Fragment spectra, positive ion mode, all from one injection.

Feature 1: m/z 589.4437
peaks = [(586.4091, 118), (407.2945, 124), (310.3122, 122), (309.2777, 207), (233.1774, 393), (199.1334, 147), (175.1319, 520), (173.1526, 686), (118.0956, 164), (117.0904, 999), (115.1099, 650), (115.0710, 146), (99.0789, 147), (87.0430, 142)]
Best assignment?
Best ion formula, uncertain: C36H61O6+. This scan alone may not settle the call. Estimated probability 0.85. It comes off at 8.6 min.
Annotated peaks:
m/z 87.0430 C4H7O2+
m/z 99.0789 C6H11O+
m/z 115.1099 C7H15O+
m/z 117.0904 C6H13O2+
m/z 173.1526 C10H21O2+
m/z 175.1319 C9H19O3+
m/z 309.2777 C20H37O2+

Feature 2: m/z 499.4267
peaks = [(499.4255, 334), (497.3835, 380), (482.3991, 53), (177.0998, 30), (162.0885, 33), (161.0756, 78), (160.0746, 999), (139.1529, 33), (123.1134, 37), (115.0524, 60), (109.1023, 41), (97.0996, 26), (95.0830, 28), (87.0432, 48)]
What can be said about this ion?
Tentatively N-behenoyl-5-hydroxytryptamide, CCCCCCCCCCCCCCCCCCCCCC(=O)NCCc1c[nH]c2ccc(O)cc12 or a related isomer (C32H54N2O2, [M+H]+). This scan alone may not settle the call. Estimated probability 0.68. It comes off at 8.6 min.
Annotated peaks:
m/z 87.0432 C4H7O2+
m/z 115.0524 C9H7+
m/z 160.0746 C10H10NO+
m/z 499.4255 precursor
Ranked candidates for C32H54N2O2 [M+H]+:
N-behenoyl-5-hydroxytryptamide, CCCCCCCCCCCCCCCCCCCCCC(=O)NCCc1c[nH]c2ccc(O)cc12 (46%)
something else (54%)

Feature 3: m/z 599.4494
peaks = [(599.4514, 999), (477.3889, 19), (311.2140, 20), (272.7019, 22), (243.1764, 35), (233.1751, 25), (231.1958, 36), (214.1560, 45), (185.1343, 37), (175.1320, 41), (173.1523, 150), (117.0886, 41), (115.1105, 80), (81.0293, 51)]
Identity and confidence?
Low-mass fragments fit 173.1523 C10H21O2+. No confident formula. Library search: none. It comes off at 8.6 min.

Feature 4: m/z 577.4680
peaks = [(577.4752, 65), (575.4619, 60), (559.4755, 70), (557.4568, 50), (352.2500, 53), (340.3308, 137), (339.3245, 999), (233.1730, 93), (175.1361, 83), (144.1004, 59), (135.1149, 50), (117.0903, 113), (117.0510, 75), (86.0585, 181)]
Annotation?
Best ion formula, uncertain: C32H65O8+. This scan alone may not settle the call. Estimated probability 0.68. It comes off at 8.6 min.
Annotated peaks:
m/z 117.0903 C6H13O2+
m/z 135.1149 C10H15+
m/z 233.1730 C12H25O4+
m/z 339.3245 C22H43O2+
Ranked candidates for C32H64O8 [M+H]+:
CCCCCCCCCCCCCCCCCC(=O)OCCCCOCCOCCOCCOCCOCCO (12%)
CCCCCCCCC=CCCCCCCCCOCCOCCOCCOCCOCCOCCOCCO (4%)
something else (84%)

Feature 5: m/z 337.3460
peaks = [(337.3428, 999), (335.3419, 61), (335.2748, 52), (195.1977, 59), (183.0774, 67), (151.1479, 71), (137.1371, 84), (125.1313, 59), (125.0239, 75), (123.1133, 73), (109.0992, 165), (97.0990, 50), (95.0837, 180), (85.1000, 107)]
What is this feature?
Best ion formula, uncertain: C23H45O+. This scan alone may not settle the call. It comes off at 8.6 min.

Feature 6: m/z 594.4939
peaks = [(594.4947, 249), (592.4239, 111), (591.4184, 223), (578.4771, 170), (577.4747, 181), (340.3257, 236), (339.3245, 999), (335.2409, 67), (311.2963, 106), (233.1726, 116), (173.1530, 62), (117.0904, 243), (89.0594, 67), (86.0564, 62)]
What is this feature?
Low-mass fragments fit 117.0904 C6H13O2+, 89.0594 C4H9O2+. No confident formula. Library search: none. It comes off at 8.6 min.

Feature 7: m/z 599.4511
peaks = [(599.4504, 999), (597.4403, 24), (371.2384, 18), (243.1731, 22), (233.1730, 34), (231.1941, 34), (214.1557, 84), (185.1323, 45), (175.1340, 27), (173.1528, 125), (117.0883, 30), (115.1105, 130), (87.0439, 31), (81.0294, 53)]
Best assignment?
Low-mass fragments fit 173.1528 C10H21O2+, 87.0439 C4H7O2+. No confident formula. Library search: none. It comes off at 8.6 min.

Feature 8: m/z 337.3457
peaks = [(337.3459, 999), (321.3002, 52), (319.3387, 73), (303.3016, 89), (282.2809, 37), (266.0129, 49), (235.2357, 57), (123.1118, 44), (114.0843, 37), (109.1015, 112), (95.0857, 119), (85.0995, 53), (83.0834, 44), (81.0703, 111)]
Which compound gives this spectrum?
No confident formula. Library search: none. It comes off at 8.7 min.

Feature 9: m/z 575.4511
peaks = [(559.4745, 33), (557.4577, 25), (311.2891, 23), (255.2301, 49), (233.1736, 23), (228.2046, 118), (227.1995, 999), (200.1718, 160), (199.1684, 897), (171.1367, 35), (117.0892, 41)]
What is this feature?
Likely CCCCCCCCCCCC(=O)OCCOCCOCCOCCOCCOC(=O)CCCCCCCCC or a close isomer (C32H62O8, [M+H]+). Estimated probability 0.71. It comes off at 8.7 min.
Annotated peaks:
m/z 117.0892 C6H13O2+
m/z 199.1684 C12H23O2+
m/z 227.1995 C14H27O2+
m/z 255.2301 C16H31O2+
Ranked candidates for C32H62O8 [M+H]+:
CCCCCCCCCCCC(=O)OCCOCCOCCOCCOCCOC(=O)CCCCCCCCC (71%)
something else (29%)

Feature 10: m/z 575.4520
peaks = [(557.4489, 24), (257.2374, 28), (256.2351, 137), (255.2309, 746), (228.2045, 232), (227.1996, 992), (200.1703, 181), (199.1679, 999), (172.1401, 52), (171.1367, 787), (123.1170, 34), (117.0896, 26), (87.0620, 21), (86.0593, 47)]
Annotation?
Best ion formula, uncertain: C32H63O8+. Estimated probability 0.64. It comes off at 8.7 min.
Annotated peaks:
m/z 171.1367 C10H19O2+
m/z 199.1679 C12H23O2+
m/z 227.1996 C14H27O2+
m/z 255.2309 C16H31O2+
Ranked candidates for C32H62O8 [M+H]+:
CCCCCCCCCCCCCC(=O)OCCOCCOCCOCCOCCOC(=O)CCCCCCC (in silico) (16%)
something else (84%)

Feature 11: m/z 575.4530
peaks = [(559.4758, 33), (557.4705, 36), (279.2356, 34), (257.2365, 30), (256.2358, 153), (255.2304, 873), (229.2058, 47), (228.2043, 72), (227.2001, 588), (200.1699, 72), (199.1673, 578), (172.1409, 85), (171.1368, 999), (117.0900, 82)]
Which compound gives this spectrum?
Best ion formula, uncertain: C32H63O8+. This scan alone may not settle the call. Estimated probability 0.81. It comes off at 8.7 min.
Annotated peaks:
m/z 117.0900 C6H13O2+
m/z 171.1368 C10H19O2+
m/z 199.1673 C12H23O2+
m/z 255.2304 C16H31O2+

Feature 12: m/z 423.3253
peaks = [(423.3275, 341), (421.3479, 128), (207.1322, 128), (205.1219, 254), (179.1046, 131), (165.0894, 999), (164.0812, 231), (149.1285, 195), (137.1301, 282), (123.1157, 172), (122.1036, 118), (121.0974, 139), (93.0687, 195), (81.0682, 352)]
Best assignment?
Best ion formula, uncertain: C29H43O2+. It comes off at 8.7 min.

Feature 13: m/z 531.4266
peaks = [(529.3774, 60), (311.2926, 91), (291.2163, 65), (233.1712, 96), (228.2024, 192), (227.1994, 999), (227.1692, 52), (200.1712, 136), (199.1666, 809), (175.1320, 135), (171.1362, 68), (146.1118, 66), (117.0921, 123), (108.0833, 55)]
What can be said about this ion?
Best ion formula, uncertain: C30H59O7+. This scan alone may not settle the call. Estimated probability 0.82. It comes off at 8.7 min.
Annotated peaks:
m/z 171.1362 C10H19O2+
m/z 175.1320 C9H19O3+
m/z 199.1666 C12H23O2+
m/z 227.1994 C14H27O2+
m/z 311.2926 C20H39O2+

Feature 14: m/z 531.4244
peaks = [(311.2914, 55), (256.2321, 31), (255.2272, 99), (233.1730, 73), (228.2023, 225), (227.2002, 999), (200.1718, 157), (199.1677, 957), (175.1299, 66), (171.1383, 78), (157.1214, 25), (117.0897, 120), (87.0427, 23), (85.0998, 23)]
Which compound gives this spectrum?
Best ion formula, uncertain: C30H59O7+. This scan alone may not settle the call. It comes off at 8.7 min.

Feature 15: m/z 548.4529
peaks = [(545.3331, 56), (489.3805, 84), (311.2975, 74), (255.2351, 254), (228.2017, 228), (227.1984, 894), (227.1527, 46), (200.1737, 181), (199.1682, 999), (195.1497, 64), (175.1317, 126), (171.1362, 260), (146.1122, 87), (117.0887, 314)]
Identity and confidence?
Best ion formula, uncertain: C30H62NO7+. This scan alone may not settle the call. Estimated probability 0.89. It comes off at 8.7 min.
Annotated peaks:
m/z 171.1362 C10H19O2+
m/z 175.1317 C9H19O3+
m/z 199.1682 C12H23O2+
m/z 227.1984 C14H27O2+

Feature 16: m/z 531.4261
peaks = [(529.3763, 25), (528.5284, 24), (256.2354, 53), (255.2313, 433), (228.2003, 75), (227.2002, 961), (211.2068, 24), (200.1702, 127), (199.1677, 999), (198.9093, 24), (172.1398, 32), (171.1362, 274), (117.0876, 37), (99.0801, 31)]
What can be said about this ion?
Ion formula C30H59O7+; adduct and structure open. This scan alone may not settle the call. It comes off at 8.7 min.

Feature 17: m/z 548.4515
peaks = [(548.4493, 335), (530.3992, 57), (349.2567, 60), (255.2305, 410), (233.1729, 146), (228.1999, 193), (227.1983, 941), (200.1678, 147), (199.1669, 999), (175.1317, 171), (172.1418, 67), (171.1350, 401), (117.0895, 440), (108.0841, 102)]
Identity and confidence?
Ion formula C30H62NO7+; adduct and structure open. This scan alone may not settle the call. Estimated probability 0.91. It comes off at 8.8 min.
Annotated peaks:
m/z 117.0895 C6H13O2+
m/z 175.1317 C9H19O3+
m/z 199.1669 C12H23O2+
m/z 227.1983 C14H27O2+
m/z 233.1729 C12H25O4+
m/z 255.2305 C16H31O2+
m/z 349.2567 C18H37O6+
m/z 548.4493 precursor

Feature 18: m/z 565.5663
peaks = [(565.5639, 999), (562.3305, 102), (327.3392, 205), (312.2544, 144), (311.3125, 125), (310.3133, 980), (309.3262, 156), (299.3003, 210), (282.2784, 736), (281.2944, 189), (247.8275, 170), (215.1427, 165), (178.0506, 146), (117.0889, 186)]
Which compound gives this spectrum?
Best ion formula, uncertain: C36H73N2O2+. This scan alone may not settle the call. It comes off at 8.8 min.

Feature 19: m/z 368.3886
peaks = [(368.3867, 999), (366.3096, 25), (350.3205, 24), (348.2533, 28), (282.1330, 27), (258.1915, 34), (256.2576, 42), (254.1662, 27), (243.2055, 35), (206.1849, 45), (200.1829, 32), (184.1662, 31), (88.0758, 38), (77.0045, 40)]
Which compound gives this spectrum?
Best ion formula, uncertain: C24H50NO+. This scan alone may not settle the call. It comes off at 8.8 min.

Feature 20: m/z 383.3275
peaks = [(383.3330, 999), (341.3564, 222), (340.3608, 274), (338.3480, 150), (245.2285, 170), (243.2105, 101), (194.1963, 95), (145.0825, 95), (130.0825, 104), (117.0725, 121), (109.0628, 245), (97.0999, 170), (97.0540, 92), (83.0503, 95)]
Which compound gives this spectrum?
Low-mass fragments fit 97.0999 C7H13+. No confident formula. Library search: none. It comes off at 8.9 min.

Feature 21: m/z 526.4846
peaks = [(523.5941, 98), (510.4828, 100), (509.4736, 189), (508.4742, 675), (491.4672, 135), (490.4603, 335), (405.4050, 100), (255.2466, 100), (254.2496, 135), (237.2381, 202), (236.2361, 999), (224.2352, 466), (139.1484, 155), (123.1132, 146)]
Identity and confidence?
Neutral losses: 2 H2O to 490.4603. No confident formula. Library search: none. It comes off at 9.0 min.

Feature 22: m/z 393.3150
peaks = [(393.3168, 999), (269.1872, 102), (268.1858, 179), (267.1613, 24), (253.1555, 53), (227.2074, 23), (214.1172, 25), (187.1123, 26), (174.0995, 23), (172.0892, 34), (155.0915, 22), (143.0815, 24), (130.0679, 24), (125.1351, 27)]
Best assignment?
Low-mass fragments fit 155.0915 C6H11N4O+. No confident formula. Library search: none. It comes off at 9.0 min.

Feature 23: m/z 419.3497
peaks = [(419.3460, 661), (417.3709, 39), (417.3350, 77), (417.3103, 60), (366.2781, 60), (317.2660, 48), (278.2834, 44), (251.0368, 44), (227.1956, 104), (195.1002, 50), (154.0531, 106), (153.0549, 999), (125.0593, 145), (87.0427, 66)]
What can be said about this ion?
Ion formula C27H47O3+; adduct and structure open. This scan alone may not settle the call. It comes off at 9.0 min.

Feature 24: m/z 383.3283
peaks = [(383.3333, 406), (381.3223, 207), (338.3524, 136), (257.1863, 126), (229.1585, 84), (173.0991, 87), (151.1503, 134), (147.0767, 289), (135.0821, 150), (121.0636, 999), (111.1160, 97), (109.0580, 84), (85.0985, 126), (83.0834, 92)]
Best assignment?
Best ion formula, uncertain: C27H43O+. This scan alone may not settle the call. It comes off at 9.0 min.

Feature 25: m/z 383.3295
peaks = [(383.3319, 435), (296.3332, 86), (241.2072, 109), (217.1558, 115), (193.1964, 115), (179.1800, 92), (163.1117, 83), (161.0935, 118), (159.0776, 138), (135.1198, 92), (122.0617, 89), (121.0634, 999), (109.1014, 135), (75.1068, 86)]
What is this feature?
Best ion formula, uncertain: C27H43O+. Estimated probability 0.59. It comes off at 9.0 min.
Annotated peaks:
m/z 121.0634 C8H9O+
m/z 383.3319 precursor
Ranked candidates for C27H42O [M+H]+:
CC(C)CCCC(C)C1CCC2C3CCC4=CC=CC(=O)C4(C)C3CCC12C (14%)
CC(C)CCCC(C)C1CCC2C3CC=C4C(=O)C=CCC4(C)C3CCC12C (11%)
CC(C)CCCC(C)C1CCC2C3CCC4=CC(=O)C=CC4(C)C3CCC12C (9%)
something else (66%)

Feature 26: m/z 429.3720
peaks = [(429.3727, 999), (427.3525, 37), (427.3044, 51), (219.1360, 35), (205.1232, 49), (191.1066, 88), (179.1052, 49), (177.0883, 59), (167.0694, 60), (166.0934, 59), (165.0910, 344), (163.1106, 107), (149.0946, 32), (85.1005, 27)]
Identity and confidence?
Low-mass fragments fit 167.0694 C9H11O3+, 163.1106 C11H15O+, 85.1005 C6H13+. No confident formula. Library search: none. It comes off at 9.1 min.

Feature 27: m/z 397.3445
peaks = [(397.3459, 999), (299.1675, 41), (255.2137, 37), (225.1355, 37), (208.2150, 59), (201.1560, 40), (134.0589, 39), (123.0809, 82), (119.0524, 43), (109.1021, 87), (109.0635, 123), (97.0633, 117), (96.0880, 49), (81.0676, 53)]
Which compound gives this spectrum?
No confident formula. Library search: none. It comes off at 9.1 min.

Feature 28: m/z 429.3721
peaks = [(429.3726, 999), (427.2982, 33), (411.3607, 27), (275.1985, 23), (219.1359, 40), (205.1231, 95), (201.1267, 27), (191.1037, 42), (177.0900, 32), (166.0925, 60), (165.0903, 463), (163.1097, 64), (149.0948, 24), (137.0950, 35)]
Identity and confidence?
Formula candidates: C29H49O2+ (52% of fragment height). Under C29H49O2+: main product ions: 275.1985 C18H27O2+, 219.1359 C14H19O2+, 177.0900 C11H13O2+, 165.0903 C10H13O2+, 163.1097 C11H15O+, 149.0948 C10H13O+, 137.0950 C9H13O+. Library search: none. It comes off at 9.1 min.

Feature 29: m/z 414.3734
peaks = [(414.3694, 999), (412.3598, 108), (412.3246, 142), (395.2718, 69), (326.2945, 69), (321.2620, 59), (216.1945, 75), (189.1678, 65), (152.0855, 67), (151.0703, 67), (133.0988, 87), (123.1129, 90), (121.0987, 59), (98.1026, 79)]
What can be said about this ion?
Best ion formula, uncertain: C28H48NO+. This scan alone may not settle the call. It comes off at 9.1 min.

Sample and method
Sample origin: Homo sapiens
MS platform: maXis impact HD
Study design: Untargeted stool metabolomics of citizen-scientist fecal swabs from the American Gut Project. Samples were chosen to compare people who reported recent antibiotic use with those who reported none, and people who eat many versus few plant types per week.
Extract: 90% ethanol-water
Material: stool (fecal swab)
Method: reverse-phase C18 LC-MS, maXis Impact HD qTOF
Study: American Gut Phase 1 - Metabolomics
